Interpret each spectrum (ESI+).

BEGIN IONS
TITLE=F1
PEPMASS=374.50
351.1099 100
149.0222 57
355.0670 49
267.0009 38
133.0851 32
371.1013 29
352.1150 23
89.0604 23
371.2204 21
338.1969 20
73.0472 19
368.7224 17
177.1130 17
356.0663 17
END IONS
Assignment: Reads as siloxane background ion. A better scan would help confirm this. Eluted at 508 s.

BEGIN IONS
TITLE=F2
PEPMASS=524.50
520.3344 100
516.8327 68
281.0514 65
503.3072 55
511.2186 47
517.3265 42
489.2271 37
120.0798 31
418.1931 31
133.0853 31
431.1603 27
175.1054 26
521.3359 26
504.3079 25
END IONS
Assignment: Reads as siloxane background ion. A better scan would help confirm this. Eluted at 509 s.

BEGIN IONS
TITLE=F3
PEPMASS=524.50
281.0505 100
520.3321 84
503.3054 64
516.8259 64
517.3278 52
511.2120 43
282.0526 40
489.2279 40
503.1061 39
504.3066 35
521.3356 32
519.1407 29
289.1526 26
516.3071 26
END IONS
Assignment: Reads as siloxane background ion. A better scan would help confirm this. Eluted at 508 s.

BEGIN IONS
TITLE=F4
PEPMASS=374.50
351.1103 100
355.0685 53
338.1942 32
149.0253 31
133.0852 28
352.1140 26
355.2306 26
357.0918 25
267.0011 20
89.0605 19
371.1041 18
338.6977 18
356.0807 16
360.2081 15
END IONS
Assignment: Reads as siloxane background ion. A better scan would help confirm this. Eluted at 509 s.

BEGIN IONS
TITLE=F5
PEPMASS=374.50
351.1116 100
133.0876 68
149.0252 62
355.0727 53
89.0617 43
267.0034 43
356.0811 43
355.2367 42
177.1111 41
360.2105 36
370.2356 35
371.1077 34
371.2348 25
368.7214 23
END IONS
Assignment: Reads as siloxane background ion. A better scan would help confirm this. Eluted at 507 s.

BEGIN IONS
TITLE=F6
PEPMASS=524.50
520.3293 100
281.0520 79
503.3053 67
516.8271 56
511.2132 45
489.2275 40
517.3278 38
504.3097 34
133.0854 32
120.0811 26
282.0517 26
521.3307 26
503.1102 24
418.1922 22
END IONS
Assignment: Reads as siloxane background ion. A better scan would help confirm this. Eluted at 507 s.

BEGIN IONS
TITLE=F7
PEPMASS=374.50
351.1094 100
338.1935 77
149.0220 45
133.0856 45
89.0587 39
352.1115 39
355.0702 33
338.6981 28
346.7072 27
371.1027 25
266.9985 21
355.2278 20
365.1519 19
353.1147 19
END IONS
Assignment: Reads as siloxane background ion. A better scan would help confirm this. Eluted at 509 s.

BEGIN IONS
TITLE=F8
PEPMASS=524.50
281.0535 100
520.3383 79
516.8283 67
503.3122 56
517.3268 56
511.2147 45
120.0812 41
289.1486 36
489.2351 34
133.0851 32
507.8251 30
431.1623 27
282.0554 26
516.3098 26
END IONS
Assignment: Reads as siloxane background ion. A better scan would help confirm this. Eluted at 510 s.

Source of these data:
Source: Homo sapiens
MS platform: TripleTOF 5600+
Method: SWATH positive mode
Material: serum
Clinical group: NASH with hepatocellular carcinoma
Title: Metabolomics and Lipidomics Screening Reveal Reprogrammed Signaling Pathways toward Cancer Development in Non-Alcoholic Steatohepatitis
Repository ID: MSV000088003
